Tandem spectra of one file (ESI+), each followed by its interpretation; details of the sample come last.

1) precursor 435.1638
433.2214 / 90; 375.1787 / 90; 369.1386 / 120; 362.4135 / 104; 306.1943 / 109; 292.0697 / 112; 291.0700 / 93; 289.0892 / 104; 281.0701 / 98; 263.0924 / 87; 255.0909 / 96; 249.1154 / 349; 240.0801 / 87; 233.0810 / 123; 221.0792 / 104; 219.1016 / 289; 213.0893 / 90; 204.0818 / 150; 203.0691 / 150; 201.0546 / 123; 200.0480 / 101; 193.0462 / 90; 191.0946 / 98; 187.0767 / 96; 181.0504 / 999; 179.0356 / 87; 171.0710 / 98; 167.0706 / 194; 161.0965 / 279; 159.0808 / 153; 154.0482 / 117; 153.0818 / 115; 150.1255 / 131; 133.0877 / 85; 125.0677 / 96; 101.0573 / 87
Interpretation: Tentative composition C22H27O9+. Observed at 3.3 min.
Chance of each structure for C22H26O9 [M+H]+: Ciwujiatone, COc1cc(C(=O)C2COC(c3cc(OC)c(O)c(OC)c3)C2CO)cc(OC)c1O, p=0.46; none of these, p=0.54
Peak assignments: 159.0808 C11H11O+; 161.0965 C11H13O+; 167.0706 C9H11O3+; 181.0504 C9H9O4+; 187.0767 C12H11O2+; 200.0480 C12H8O3+•; 201.0546 C12H9O3+; 203.0691 C12H11O3+; 219.1016 C13H15O3+; 233.0810 C13H13O4+; 263.0924 C14H15O5+; 291.0700 C11H15O9+

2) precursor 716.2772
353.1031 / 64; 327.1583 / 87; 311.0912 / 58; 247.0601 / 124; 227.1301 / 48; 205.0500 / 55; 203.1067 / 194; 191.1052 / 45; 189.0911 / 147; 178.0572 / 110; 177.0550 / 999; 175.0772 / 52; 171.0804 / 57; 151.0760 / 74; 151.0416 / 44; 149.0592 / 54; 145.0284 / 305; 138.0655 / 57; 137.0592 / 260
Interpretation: Tentative composition C40H43O12+. The selected precursor is its M+1 isotope peak. Observed at 5.3 min.

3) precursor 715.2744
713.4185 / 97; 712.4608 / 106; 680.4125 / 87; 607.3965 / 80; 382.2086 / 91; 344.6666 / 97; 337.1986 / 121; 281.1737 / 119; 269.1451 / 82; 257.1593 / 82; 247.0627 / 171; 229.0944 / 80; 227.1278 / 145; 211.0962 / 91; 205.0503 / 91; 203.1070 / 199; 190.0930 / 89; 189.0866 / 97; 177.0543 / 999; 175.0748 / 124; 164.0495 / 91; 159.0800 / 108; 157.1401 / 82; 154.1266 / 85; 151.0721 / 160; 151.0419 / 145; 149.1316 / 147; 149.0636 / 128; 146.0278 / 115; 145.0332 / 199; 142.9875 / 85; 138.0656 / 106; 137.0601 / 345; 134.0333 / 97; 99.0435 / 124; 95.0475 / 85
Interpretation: C40H43O12+; most likely C40H42O12 as [M+H]+. No structure assigned. Observed at 5.3 min.
Chance of each structure for C40H42O12 [M+H]+: COc1cc(C=CC(=O)OCC(Cc2ccc(O)c(OC)c2)C(COC(=O)C=Cc2ccc(O)c(OC)c2)Cc2ccc(O)c(OC)c2)ccc1O, p=0.30; COc1ccc(C=CC(=O)OCC(Cc2ccc(O)c(OC)c2)C(COC(=O)C=Cc2ccc(O)c(OC)c2)Cc2ccc(O)c(OC)c2)cc1O, p=0.23; COc1cc(C=CC(=O)Oc2ccc(CC(CO)C(CO)Cc3ccc(OC(=O)C=Cc4ccc(O)c(OC)c4)c(OC)c3)cc2OC)ccc1O, p=0.05; none of these, p=0.42
Peak assignments: 99.0435 C5H7O2+; 137.0601 C8H9O2+; 149.1316 C11H17+; 159.0800 C11H11O+; 175.0748 C11H11O2+; 177.0543 C10H9O3+; 203.1070 C13H15O2+; 205.0503 C11H9O4+; 211.0962 C11H15O4+; 227.1278 C12H19O4+; 281.1737 C16H25O4+

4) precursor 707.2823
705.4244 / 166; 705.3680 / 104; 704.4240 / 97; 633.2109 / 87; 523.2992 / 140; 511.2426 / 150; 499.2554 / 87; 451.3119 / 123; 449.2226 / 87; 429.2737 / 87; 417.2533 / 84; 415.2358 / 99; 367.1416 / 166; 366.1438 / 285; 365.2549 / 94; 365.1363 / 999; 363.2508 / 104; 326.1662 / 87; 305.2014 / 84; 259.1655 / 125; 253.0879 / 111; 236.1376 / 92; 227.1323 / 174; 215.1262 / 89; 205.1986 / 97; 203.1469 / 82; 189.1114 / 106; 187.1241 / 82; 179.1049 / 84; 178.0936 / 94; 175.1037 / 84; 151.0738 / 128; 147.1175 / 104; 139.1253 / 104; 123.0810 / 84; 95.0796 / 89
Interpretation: Tentatively Di(propylene glycol) dibenzoate, CC(COCC(C)OC(=O)c1ccccc1)OC(=O)c1ccccc1 (C20H22O5, [2M+Na]+). Likely class: Benzene and substituted derivatives. Another ion of the same compound would help confirm this. Observed at 6.0 min.
Peak assignments: 123.0810 C8H11O+; 147.1175 C11H15+; 151.0738 C7H12NaO2+; 179.1049 C9H16NaO2+; 189.1114 C9H17O4+; 215.1262 C9H20NaO4+; 259.1655 C15H24NaO2+; 366.1438 C20H23NaO5+•; 633.2109 C36H34NaO9+ (loss of C4H10O)

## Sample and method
MS platform: maXis
Sample metadata: run type: blank; method: reverse phase C18, ESI positive, maXis Impact HD
Project: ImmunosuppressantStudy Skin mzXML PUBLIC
